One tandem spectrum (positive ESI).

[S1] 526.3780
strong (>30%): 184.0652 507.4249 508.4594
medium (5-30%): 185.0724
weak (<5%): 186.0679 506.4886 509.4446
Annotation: Tentative composition C26H55NO7P+. The selected precursor is its M+2 isotope peak. tR 559 s.

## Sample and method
Source: Homo sapiens
MS platform: LTQ Orbitrap Velos
Preparation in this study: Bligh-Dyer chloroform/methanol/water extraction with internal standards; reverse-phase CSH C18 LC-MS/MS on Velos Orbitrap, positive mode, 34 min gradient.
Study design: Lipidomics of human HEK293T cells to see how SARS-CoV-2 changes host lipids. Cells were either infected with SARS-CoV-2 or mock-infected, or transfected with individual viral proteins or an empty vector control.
Treatment: viral protein N plasmid
Time: 48 h
Material: cells
Strain: HEK293T
Project: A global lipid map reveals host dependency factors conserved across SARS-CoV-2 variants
